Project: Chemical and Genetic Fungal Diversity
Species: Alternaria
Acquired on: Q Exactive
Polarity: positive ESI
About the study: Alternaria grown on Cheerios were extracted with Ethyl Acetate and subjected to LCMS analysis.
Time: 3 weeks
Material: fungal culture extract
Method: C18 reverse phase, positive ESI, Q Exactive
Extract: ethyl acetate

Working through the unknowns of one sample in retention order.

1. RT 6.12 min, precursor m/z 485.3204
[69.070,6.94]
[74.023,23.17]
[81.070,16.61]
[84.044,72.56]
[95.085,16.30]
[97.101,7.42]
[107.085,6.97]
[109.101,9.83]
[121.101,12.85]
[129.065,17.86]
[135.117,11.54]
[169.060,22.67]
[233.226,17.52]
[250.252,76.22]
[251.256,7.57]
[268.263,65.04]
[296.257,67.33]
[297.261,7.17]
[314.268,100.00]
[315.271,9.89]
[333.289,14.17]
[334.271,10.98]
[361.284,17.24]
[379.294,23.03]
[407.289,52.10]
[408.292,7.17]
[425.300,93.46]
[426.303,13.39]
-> Best ion formula, uncertain: C25H45N2O7+. Estimated probability 0.83.
Peak assignments: m/z 69.070 C5H9+ | m/z 74.023 C2H4NO2+ | m/z 81.070 C6H9+ | m/z 84.044 C4H6NO+ | m/z 95.085 C7H11+ | m/z 97.101 C7H13+ | m/z 107.085 C8H11+ | m/z 109.101 C8H13+ | m/z 129.065 C5H9N2O2+ | m/z 135.117 C10H15+ | m/z 169.060 C7H9N2O3+ | m/z 233.226 C17H29+ | m/z 250.252 C17H32N+ | m/z 268.263 C17H34NO+ | m/z 296.257 C18H34NO2+ (C7H11NO5 lost) | m/z 314.268 C18H36NO3+ (C7H9NO4 lost) | m/z 333.289 C21H37N2O+ (C4H8O6 lost) | m/z 361.284 C22H37N2O2+ (C3H8O5 lost) | m/z 379.294 C22H39N2O3+ (C3H6O4 lost) | m/z 407.289 C23H39N2O4+ (C2H6O3 lost) | m/z 425.300 C23H41N2O5+ (C2H4O2 lost)

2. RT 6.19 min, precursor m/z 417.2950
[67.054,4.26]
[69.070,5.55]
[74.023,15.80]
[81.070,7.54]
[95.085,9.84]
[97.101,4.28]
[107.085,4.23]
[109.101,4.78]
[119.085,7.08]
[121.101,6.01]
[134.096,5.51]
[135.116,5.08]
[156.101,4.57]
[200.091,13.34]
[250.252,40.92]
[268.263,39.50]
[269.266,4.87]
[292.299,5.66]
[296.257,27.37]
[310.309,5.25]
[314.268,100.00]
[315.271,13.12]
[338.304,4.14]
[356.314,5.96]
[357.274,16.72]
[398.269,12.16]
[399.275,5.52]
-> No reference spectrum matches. Formula candidates: C21H41N2O6+ (84% of fragment height). Mass differences fit C2H4O2 to 357.274. Small ions: 135.116 C10H15+, 134.096 C9H12N+, 119.085 C9H11+, 95.085 C7H11+, 81.070 C6H9+, 74.023 C2H4NO2+, 69.070 C5H9+.

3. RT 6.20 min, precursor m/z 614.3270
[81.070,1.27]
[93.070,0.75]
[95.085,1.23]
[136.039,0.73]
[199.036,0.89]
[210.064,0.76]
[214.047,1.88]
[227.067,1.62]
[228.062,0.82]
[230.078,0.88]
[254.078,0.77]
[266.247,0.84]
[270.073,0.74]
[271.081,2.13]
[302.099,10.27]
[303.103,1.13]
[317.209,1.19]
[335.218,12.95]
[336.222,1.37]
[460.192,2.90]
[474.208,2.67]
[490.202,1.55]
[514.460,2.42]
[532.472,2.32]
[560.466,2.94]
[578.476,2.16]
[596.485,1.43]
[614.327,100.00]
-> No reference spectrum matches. Formula: undetermined. Small ions: 95.085 C7H11+, 93.070 C7H9+, 81.070 C6H9+.

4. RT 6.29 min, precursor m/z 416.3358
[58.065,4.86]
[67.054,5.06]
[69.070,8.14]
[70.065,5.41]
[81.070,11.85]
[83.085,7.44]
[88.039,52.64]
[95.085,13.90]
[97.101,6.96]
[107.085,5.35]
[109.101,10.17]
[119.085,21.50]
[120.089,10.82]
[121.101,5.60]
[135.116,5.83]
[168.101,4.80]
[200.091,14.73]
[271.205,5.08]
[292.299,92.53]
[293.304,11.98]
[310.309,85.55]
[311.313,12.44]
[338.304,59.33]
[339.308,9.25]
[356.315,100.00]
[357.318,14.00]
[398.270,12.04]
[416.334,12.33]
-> Likely formula C23H45NO5 ([M+H]+, ion C23H46NO5+). Estimated probability 0.77.
Peak assignments: m/z 58.065 C3H8N+ | m/z 67.054 C5H7+ | m/z 69.070 C5H9+ | m/z 70.065 C4H8N+ | m/z 81.070 C6H9+ | m/z 83.085 C6H11+ | m/z 88.039 C3H6NO2+ | m/z 95.085 C7H11+ | m/z 97.101 C7H13+ | m/z 107.085 C8H11+ | m/z 109.101 C8H13+ | m/z 119.085 C9H11+ | m/z 135.116 C10H15+ | m/z 168.101 C9H14NO2+ | m/z 200.091 C9H14NO4+ | m/z 292.299 C20H38N+ (C3H8O5 lost) | m/z 310.309 C20H40NO+ (C3H6O4 lost) | m/z 338.304 C21H40NO2+ (C2H6O3 lost) | m/z 356.315 C21H42NO3+ (C2H4O2 lost) | m/z 416.334 C23H46NO5+ precursor

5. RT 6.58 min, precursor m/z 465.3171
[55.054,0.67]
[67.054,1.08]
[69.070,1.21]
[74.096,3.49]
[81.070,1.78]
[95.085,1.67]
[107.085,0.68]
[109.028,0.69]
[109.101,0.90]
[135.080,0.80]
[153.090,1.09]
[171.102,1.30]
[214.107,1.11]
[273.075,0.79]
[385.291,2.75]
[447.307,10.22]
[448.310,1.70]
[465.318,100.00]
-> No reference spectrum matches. Formula: undetermined. Mass differences fit H2O to 447.307. Small ions: 135.080 C9H11O+, 109.101 C8H13+, 109.028 C6H5O2+, 107.085 C8H11+, 95.085 C7H11+, 81.070 C6H9+, 74.096 C4H12N+, 69.070 C5H9+, 67.054 C5H7+, 55.054 C4H7+.

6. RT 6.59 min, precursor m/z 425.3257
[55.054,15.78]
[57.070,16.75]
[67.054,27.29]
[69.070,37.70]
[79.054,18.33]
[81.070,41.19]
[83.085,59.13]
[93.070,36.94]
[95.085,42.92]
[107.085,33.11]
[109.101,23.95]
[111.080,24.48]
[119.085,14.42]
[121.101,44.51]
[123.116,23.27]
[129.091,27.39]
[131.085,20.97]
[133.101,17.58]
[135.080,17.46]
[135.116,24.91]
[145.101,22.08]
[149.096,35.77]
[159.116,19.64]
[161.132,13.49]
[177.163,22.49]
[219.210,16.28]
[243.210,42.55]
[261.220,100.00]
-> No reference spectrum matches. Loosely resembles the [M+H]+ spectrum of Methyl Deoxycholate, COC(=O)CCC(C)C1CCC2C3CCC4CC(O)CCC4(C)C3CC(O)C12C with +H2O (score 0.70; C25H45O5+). Formula candidates: C25H45O5+ (94% of fragment height). If right, neutral C25H44O5, [M+H]+. Under C25H45O5+: fragment formulas: 261.220 C18H29O+, 219.210 C16H27+, 177.163 C13H21+, 161.132 C12H17+, 159.116 C12H15+, 149.096 C10H13O+, 145.101 C11H13+, 135.116 C10H15+, 135.080 C9H11O+, 133.101 C10H13+, 131.085 C10H11+, 129.091 C7H13O2+, 123.116 C9H15+, 119.085 C9H11+, 111.080 C7H11O+, 109.101 C8H13+, 107.085 C8H11+, 95.085 C7H11+, 93.070 C7H9+, 83.085 C6H11+, 81.070 C6H9+, 79.054 C6H7+, 69.070 C5H9+, 67.054 C5H7+, 57.070 C4H9+, 55.054 C4H7+.

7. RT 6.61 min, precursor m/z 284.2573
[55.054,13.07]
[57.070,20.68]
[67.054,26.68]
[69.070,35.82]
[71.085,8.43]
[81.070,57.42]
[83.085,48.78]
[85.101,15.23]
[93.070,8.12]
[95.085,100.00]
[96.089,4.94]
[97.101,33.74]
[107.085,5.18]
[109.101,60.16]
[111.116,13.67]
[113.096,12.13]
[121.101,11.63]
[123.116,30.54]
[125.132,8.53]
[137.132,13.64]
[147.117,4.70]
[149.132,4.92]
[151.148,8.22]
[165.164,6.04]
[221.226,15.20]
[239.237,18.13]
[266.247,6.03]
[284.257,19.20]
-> Ion formula C17H34NO2+; adduct and structure open. This scan alone may not settle the call. Estimated probability 0.93.
Peak assignments: m/z 55.054 C4H7+ | m/z 57.070 C4H9+ | m/z 67.054 C5H7+ | m/z 69.070 C5H9+ | m/z 71.085 C5H11+ | m/z 81.070 C6H9+ | m/z 83.085 C6H11+ | m/z 85.101 C6H13+ (C11H21NO2 lost) | m/z 93.070 C7H9+ (C10H25NO2 lost) | m/z 95.085 C7H11+ (C10H23NO2 lost) | m/z 97.101 C7H13+ (C10H21NO2 lost) | m/z 107.085 C8H11+ (C9H23NO2 lost) | m/z 109.101 C8H13+ (C9H21NO2 lost) | m/z 111.116 C8H15+ (C9H19NO2 lost) | m/z 113.096 C7H13O+ (C10H21NO lost) | m/z 123.116 C9H15+ (C8H19NO2 lost) | m/z 125.132 C9H17+ (C8H17NO2 lost) | m/z 137.132 C10H17+ (C7H17NO2 lost) | m/z 147.117 C11H15+ (C6H19NO2 lost) | m/z 149.132 C11H17+ (C6H17NO2 lost) | m/z 151.148 C11H19+ (C6H15NO2 lost) | m/z 165.164 C12H21+ (C5H13NO2 lost) | m/z 221.226 C16H29+ (CH5NO2 lost) | m/z 239.237 C16H31O+ (CH3NO lost) | m/z 266.247 C17H32NO+ (H2O lost) | m/z 284.257 C17H34NO2+ precursor

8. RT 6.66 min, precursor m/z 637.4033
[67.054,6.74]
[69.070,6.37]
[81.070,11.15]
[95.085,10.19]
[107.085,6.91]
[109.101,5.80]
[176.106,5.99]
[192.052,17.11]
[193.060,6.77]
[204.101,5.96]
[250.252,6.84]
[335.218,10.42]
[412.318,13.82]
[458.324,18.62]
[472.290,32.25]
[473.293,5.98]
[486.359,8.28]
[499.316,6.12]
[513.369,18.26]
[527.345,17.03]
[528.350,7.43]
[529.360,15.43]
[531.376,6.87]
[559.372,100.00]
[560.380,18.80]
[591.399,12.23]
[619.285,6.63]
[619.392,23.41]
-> Best ion formula, uncertain: C34H57N2O9+. Estimated probability 0.50.
Peak assignments: m/z 67.054 C5H7+ | m/z 69.070 C5H9+ | m/z 81.070 C6H9+ | m/z 95.085 C7H11+ | m/z 107.085 C8H11+ | m/z 109.101 C8H13+ | m/z 176.106 C11H14NO+ | m/z 192.052 C9H8N2O3+• | m/z 193.060 C9H9N2O3+ | m/z 204.101 C12H14NO2+ | m/z 250.252 C17H32N+ | m/z 335.218 C15H31N2O6+ | m/z 458.324 C28H44NO4+ (C6H13NO5 lost) | m/z 472.290 C24H42NO8+ (C10H15NO lost) | m/z 513.369 C31H49N2O4+ (C3H8O5 lost) | m/z 527.345 C31H47N2O5+ (C3H10O4 lost) | m/z 529.360 C28H51NO8+• | m/z 531.376 C31H51N2O5+ (C3H6O4 lost) | m/z 559.372 C32H51N2O6+ (C2H6O3 lost) | m/z 560.380 C32H52N2O6+• | m/z 591.399 C33H55N2O7+ (CH2O2 lost) | m/z 619.392 C34H55N2O8+ (H2O lost)

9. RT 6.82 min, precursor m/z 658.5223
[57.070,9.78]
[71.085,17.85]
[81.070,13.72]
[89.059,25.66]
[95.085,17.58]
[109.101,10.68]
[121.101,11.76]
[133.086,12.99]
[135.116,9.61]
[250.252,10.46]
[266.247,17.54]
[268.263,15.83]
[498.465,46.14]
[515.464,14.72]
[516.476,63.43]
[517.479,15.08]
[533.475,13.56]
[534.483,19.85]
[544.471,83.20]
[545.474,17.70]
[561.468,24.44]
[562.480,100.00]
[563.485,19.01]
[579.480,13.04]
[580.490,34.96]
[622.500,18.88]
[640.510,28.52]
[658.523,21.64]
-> Likely formula C37H71NO8 ([M+H]+, ion C37H72NO8+). Estimated probability 0.80.
Peak assignments: m/z 57.070 C4H9+ | m/z 71.085 C5H11+ | m/z 81.070 C6H9+ | m/z 95.085 C7H11+ | m/z 109.101 C8H13+ | m/z 135.116 C10H15+ | m/z 250.252 C17H32N+ | m/z 266.247 C17H32NO+ | m/z 268.263 C17H34NO+ | m/z 498.465 C34H60NO+ (C3H12O7 lost) | m/z 516.476 C34H62NO2+ (C3H10O6 lost) | m/z 533.475 C31H65O6+ (C6H7NO2 lost) | m/z 544.471 C35H62NO3+ (C2H10O5 lost) | m/z 562.480 C35H64NO4+ (C2H8O4 lost) | m/z 579.480 C32H67O8+ (C5H5N lost) | m/z 580.490 C35H66NO5+ (C2H6O3 lost) | m/z 658.523 C37H72NO8+ precursor

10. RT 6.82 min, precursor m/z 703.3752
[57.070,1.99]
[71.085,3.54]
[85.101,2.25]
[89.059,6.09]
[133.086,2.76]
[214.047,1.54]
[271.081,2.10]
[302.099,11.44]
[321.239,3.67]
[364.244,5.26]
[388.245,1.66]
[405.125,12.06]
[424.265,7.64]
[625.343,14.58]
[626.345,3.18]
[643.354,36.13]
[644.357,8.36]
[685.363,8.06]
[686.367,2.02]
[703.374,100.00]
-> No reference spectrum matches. Formula: undetermined. Mass differences fit H2O to 685.363, C2H4O2 to 643.354. Small ions: 133.086 C6H13O3+, 89.059 C4H9O2+, 85.101 C6H13+, 71.085 C5H11+, 57.070 C4H9+.

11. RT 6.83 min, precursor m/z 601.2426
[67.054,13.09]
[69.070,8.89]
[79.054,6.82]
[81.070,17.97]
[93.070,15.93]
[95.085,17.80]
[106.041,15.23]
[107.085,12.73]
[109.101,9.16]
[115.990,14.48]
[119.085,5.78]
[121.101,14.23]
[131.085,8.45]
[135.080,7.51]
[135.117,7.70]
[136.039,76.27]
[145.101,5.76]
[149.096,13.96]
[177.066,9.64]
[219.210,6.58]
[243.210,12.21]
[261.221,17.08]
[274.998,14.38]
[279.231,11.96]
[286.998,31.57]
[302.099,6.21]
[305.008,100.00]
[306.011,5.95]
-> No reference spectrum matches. Formula: undetermined. Small ions: 149.096 C10H13O+, 145.101 C11H13+, 135.117 C10H15+, 135.080 C9H11O+, 131.085 C10H11+, 119.085 C9H11+, 109.101 C8H13+, 107.085 C8H11+, 95.085 C7H11+, 93.070 C7H9+, 81.070 C6H9+, 79.054 C6H7+, 69.070 C5H9+, 67.054 C5H7+.

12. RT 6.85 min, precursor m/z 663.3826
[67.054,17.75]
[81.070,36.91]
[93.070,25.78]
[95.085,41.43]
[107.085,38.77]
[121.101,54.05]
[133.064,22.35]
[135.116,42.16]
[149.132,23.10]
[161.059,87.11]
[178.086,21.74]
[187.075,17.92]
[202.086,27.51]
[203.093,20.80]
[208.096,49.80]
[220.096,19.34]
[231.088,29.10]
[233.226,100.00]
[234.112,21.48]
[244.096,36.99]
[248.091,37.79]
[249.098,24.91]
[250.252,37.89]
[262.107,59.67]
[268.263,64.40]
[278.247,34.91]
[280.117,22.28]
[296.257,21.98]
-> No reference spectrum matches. Formula candidates: C35H55N2O10+ (100% of fragment height). Small ions: 149.132 C11H17+, 135.116 C10H15+, 107.085 C8H11+, 95.085 C7H11+, 93.070 C7H9+, 81.070 C6H9+, 67.054 C5H7+.

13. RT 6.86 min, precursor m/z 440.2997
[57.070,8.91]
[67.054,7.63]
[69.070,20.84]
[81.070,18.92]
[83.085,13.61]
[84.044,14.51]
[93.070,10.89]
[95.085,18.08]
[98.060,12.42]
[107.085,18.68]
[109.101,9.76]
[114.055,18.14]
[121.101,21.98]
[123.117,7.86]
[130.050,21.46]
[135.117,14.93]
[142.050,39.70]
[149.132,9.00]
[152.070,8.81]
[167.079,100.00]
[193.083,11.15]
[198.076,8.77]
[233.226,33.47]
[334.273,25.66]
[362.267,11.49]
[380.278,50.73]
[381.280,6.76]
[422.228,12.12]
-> Best ion formula, uncertain: C24H42NO6+. Estimated probability 0.61.
Peak assignments: m/z 57.070 C4H9+ | m/z 67.054 C5H7+ | m/z 69.070 C5H9+ | m/z 81.070 C6H9+ | m/z 83.085 C6H11+ | m/z 93.070 C7H9+ | m/z 95.085 C7H11+ | m/z 107.085 C8H11+ | m/z 109.101 C8H13+ | m/z 123.117 C9H15+ | m/z 135.117 C10H15+ | m/z 149.132 C11H17+ | m/z 152.070 C8H10NO2+ | m/z 198.076 C9H12NO4+ | m/z 233.226 C17H29+ | m/z 334.273 C21H36NO2+ (C3H6O4 lost) | m/z 362.267 C22H36NO3+ (C2H6O3 lost) | m/z 380.278 C22H38NO4+ (C2H4O2 lost)

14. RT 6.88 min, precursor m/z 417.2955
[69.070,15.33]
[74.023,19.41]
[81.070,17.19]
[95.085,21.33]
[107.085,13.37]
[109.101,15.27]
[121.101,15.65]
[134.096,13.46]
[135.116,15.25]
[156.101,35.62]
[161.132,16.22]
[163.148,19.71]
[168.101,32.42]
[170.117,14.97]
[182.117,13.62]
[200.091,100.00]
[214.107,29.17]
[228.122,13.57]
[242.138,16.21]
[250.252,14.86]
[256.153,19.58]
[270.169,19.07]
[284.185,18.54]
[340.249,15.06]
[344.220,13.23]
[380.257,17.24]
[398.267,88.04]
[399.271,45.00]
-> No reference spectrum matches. Formula: undetermined. Small ions: 170.117 C9H16NO2+, 163.148 C12H19+, 161.132 C12H17+, 156.101 C8H14NO2+, 135.116 C10H15+, 134.096 C9H12N+, 109.101 C8H13+, 107.085 C8H11+, 95.085 C7H11+, 81.070 C6H9+, 74.023 C2H4NO2+, 69.070 C5H9+.

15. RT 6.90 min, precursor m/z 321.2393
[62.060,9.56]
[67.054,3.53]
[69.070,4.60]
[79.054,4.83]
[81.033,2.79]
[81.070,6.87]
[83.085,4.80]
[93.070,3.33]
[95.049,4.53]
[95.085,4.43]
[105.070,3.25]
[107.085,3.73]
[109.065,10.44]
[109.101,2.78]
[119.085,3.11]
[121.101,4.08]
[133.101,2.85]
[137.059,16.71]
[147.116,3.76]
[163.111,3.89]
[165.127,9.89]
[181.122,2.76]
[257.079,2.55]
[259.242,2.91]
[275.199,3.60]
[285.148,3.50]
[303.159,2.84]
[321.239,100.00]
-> Best ion formula, uncertain: C18H34NaO3+. This ion alone may not settle the call. Estimated probability 0.87.
Peak assignments: m/z 67.054 C5H7+ | m/z 69.070 C5H9+ | m/z 79.054 C6H7+ | m/z 81.033 C5H5O+ | m/z 81.070 C6H9+ | m/z 83.085 C6H11+ | m/z 93.070 C7H9+ | m/z 95.049 C6H7O+ | m/z 95.085 C7H11+ | m/z 105.070 C8H9+ | m/z 107.085 C8H11+ | m/z 109.065 C7H9O+ | m/z 109.101 C8H13+ | m/z 119.085 C9H11+ | m/z 133.101 C10H13+ (C8H21NaO3 lost) | m/z 147.116 C11H15+ (C7H19NaO3 lost) | m/z 163.111 C11H15O+ (C7H19NaO2 lost) | m/z 165.127 C11H17O+ (C7H17NaO2 lost) | m/z 181.122 C11H17O2+ (C7H17NaO lost) | m/z 321.239 C18H34NaO3+ precursor

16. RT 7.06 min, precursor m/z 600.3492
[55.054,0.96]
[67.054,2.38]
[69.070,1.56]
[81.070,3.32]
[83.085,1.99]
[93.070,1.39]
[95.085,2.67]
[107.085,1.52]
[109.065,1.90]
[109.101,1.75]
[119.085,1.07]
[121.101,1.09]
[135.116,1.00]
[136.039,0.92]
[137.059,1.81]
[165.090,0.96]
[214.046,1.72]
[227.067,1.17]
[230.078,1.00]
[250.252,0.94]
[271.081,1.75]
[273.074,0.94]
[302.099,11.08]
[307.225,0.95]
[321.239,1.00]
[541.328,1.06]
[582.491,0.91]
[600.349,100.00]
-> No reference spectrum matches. Formula candidates: C27H55NO11P+ (93% of fragment height); C32H51NNaO8+ (92% of fragment height). Small ions: 137.059 C8H9O2+, 135.116 C10H15+, 119.085 C9H11+, 109.101 C8H13+, 109.065 C7H9O+, 107.085 C8H11+, 95.085 C7H11+, 93.070 C7H9+, 83.085 C6H11+, 81.070 C6H9+, 69.070 C5H9+, 67.054 C5H7+, 55.054 C4H7+.

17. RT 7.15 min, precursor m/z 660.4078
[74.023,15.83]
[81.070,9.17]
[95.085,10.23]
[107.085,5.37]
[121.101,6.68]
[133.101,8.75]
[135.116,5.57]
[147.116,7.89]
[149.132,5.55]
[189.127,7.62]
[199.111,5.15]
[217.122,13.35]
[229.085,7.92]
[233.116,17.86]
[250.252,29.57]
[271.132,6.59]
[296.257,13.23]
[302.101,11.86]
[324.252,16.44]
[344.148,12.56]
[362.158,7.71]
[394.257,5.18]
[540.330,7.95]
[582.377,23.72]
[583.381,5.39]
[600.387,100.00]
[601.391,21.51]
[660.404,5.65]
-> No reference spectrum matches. Formula candidates: C37H58NO9+ (94% of fragment height). Under C37H58NO9+: fragment formulas: 600.387 C35H54NO7+, 582.377 C35H52NO6+, 540.330 C32H46NO6+, 394.257 C22H36NO5+, 362.158 C19H24NO6+, 344.148 C19H22NO5+, 324.252 C19H34NO3+, 302.101 C16H16NO5+, 296.257 C18H34NO2+, 271.132 C17H19O3+, 250.252 C17H32N+, 233.116 C14H17O3+, 229.085 C14H13O3+, 217.122 C14H17O2+, 199.111 C14H15O+, 189.127 C13H17O+, 149.132 C11H17+, 147.116 C11H15+, 135.116 C10H15+, 133.101 C10H13+, 107.085 C8H11+, 95.085 C7H11+, 81.070 C6H9+. Mass differences fit C2H4O2 to 600.387.

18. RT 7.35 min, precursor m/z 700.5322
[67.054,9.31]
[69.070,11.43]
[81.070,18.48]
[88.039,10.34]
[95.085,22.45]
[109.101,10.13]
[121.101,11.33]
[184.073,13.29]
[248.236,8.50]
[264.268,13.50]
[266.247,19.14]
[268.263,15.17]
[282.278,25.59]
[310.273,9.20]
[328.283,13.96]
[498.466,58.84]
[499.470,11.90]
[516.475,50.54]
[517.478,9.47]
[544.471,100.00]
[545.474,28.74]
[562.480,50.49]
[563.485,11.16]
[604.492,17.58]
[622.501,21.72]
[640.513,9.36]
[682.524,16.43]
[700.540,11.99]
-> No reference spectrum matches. Formula: undetermined. Small ions: 109.101 C8H13+, 95.085 C7H11+, 88.039 C3H6NO2+, 81.070 C6H9+, 69.070 C5H9+, 67.054 C5H7+.

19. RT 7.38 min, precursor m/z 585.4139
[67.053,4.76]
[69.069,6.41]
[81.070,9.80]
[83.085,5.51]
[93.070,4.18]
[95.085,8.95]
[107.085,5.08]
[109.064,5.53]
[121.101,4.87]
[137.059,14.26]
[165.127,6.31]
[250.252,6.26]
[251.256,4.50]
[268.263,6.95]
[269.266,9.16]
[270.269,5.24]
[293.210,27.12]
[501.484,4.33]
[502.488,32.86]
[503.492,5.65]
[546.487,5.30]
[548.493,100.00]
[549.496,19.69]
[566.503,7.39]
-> Ion formula C36H57O6+; adduct and structure open. This scan alone may not settle the call. Much of the strong signal is not assigned to this ion.
